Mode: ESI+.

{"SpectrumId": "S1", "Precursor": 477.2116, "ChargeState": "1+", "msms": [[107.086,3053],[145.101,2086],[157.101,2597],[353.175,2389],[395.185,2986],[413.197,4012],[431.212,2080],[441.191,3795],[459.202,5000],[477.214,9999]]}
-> C25H33O9+; most likely C25H32O9 as [M+H]+. No structure assigned. (p = 0.77). Eluted at 6.6 min.
Annotated peaks: m/z 107.086 C8H11+ | m/z 145.101 C11H13+ | m/z 157.101 C12H13+ | m/z 353.175 C22H25O4+ (loss of C3H8O5) | m/z 395.185 C24H27O5+ (loss of CH6O4) | m/z 441.191 C25H29O7+ (loss of 2 H2O) | m/z 459.202 C25H31O8+ (loss of H2O) | m/z 477.214 C25H33O9+ precursor

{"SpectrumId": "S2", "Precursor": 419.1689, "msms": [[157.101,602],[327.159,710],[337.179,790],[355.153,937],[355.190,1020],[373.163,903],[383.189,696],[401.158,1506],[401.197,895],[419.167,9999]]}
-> Neutral losses: H2O to 401.158, CH2O2 to 373.163, CH2O2 + H2O to 355.153. By mass alone: 157.101 C12H13+. Formula candidates: C17H28ClN4O6+, score 0.09; C21H24N4NaO4+, score 0.09. Eluted at 6.7 min.

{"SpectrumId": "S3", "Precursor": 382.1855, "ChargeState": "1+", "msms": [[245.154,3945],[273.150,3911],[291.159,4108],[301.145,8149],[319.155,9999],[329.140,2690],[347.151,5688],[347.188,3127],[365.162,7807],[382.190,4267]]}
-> Best ion formula, uncertain: C19H28NO7+. Another ion of the same compound would help confirm this. Eluted at 6.8 min.

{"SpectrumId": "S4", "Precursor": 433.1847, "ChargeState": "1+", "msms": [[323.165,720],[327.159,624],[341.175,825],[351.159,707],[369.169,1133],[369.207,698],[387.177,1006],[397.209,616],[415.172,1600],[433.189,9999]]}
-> Neutral losses: HCl to 397.209, CH2O2 + H2O to 369.169. Eluted at 6.8 min.

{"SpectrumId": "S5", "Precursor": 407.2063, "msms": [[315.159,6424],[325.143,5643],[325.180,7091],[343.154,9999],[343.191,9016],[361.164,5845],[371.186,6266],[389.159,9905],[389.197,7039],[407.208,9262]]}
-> C22H31O7+; most likely C22H30O7 as [M+H]+. No structure assigned. (p = 0.83). Eluted at 6.8 min.
Annotated peaks: m/z 315.159 C19H23O4+ (loss of C3H8O3) | m/z 325.143 C20H21O4+ (loss of C2H10O3) | m/z 325.180 C21H25O3+ (loss of CH6O4) | m/z 343.154 C20H23O5+ (loss of C2H8O2) | m/z 343.191 C21H27O4+ (loss of CH2O2 + H2O) | m/z 361.164 C20H25O6+ (loss of C2H6O) | m/z 371.186 C22H27O5+ (loss of 2 H2O) | m/z 407.208 C22H31O7+ precursor

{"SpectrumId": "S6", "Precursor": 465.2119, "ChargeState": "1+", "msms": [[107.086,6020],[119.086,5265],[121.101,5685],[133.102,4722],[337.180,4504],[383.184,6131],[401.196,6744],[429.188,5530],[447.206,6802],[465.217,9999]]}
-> C24H33O9+; most likely C24H32O9 as [M+H]+. No structure assigned. (p = 0.84). Eluted at 6.9 min.
Annotated peaks: m/z 107.086 C8H11+ | m/z 119.086 C9H11+ | m/z 121.101 C9H13+ | m/z 133.102 C10H13+ | m/z 337.180 C22H25O3+ (loss of C2H8O6) | m/z 401.196 C23H29O6+ (loss of CH2O2 + H2O) | m/z 465.217 C24H33O9+ precursor

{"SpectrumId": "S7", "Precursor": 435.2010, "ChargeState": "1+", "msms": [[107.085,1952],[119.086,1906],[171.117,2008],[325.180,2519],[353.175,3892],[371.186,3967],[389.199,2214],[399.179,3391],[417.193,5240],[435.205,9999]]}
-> Neutral losses: CH2O2 + H2O to 371.186. By mass alone: 171.117 C13H15+, 119.086 C9H11+, 107.085 C8H11+. Eluted at 6.9 min.

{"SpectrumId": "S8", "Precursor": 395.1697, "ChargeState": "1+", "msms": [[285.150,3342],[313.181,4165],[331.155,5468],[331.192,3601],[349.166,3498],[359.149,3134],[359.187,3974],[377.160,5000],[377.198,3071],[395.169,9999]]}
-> C20H27O8+; most likely C20H26O8 as [M+H]+. No structure assigned. (p = 0.83). Eluted at 7.0 min.
Annotated peaks: m/z 285.150 C18H21O3+ (loss of C2H6O5) | m/z 331.155 C19H23O5+ (loss of CH2O2 + H2O) | m/z 359.149 C20H23O6+ (loss of 2 H2O) | m/z 377.160 C20H25O7+ (loss of H2O) | m/z 395.169 C20H27O8+ precursor
Chance of each structure for C20H26O8 [M+H]+: 0.08 C=C1CC2OC(=O)C(C)C2C(CC(=O)O)(C(=O)OC)C1CCC(C)=CC(=O)O | 0.07 Glaucarubolone, CC1=CC(=O)C(O)C2(C)C1CC1OC(=O)C(O)C3C(C)C(O)C4(O)OCC13C42 | 0.03 CC1COC2C(O)C34C5CC(C(C)(C)C)C36CC(=O)OC6OC4(C(=O)O5)C12O | 0.82 other

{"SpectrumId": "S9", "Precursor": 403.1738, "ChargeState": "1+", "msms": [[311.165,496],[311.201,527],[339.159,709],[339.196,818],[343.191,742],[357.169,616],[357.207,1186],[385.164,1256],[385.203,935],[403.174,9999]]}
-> Best ion formula, uncertain: C22H27O7+. This scan alone may not settle the call. (p = 0.81). Eluted at 7.1 min.
Annotated peaks: m/z 311.165 C20H23O3+ (loss of C2H4O4) | m/z 339.159 C21H23O4+ (loss of CH2O2 + H2O) | m/z 357.169 C21H25O5+ (loss of CH2O2) | m/z 385.164 C22H25O6+ (loss of H2O) | m/z 403.174 C22H27O7+ precursor

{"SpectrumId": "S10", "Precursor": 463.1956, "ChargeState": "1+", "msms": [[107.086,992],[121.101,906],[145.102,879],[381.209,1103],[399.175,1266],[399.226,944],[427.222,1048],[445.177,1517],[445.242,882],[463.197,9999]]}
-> Best ion formula, uncertain: C24H31O9+. (p = 0.54). Eluted at 7.1 min.
Annotated peaks: m/z 107.086 C8H11+ | m/z 121.101 C9H13+ | m/z 145.102 C11H13+ | m/z 463.197 C24H31O9+ precursor

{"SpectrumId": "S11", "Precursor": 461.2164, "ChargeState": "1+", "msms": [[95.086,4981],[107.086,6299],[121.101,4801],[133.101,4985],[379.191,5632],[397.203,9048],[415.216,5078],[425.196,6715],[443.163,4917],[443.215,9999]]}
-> C25H33O8+; most likely C25H32O8 as [M+H]+. No structure assigned. (p = 0.85). Eluted at 7.1 min.
Annotated peaks: m/z 95.086 C7H11+ | m/z 107.086 C8H11+ | m/z 121.101 C9H13+ | m/z 133.101 C10H13+ | m/z 379.191 C24H27O4+ (loss of CH6O4) | m/z 425.196 C25H29O6+ (loss of 2 H2O)

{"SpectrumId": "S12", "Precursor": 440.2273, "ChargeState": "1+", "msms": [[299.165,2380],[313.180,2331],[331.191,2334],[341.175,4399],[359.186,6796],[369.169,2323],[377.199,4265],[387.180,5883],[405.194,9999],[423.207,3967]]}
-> C22H34NO8+; most likely C22H30O8 as [M+NH4]+. No structure assigned. (p = 0.96). Eluted at 7.2 min.
Annotated peaks: m/z 299.165 C19H23O3+ (loss of C3H11NO5) | m/z 313.180 C20H25O3+ (loss of C2H9NO5) | m/z 331.191 C20H27O4+ (loss of C2H7NO4) | m/z 341.175 C21H25O4+ (loss of CH9NO4) | m/z 359.186 C21H27O5+ (loss of CH7NO3) | m/z 369.169 C22H25O5+ (loss of H9NO3) | m/z 387.180 C22H27O6+ (loss of 2 H2O + NH3)

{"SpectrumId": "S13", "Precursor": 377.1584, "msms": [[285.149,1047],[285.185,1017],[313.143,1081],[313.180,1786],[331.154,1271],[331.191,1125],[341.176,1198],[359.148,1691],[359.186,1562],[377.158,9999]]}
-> Composition C20H25O7+; not identified further. (p = 1.00). Eluted at 7.2 min.
Annotated peaks: m/z 285.149 C18H21O3+ (loss of C2H4O4) | m/z 313.143 C19H21O4+ (loss of CH2O2 + H2O) | m/z 331.154 C19H23O5+ (loss of CH2O2) | m/z 359.148 C20H23O6+ (loss of H2O) | m/z 377.158 C20H25O7+ precursor

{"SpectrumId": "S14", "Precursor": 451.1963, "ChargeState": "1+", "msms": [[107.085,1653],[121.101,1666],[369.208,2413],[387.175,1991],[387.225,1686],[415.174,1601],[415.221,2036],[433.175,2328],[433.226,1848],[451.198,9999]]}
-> Best ion formula, uncertain: C23H31O9+. (p = 0.84). Eluted at 7.3 min.
Annotated peaks: m/z 107.085 C8H11+ | m/z 121.101 C9H13+ | m/z 451.198 C23H31O9+ precursor

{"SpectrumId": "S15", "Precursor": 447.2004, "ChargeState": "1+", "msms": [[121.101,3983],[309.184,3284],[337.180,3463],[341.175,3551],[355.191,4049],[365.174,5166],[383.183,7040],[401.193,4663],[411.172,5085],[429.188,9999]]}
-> By mass alone: 121.101 C9H13+. Eluted at 7.3 min.

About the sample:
Source given for the study: environmental samples
MS platform: Q Exactive
Extract: solid phase extraction (PPL), methanol
Method: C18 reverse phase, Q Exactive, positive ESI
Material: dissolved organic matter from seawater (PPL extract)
Project: Lab ETNP 2017 and 2018
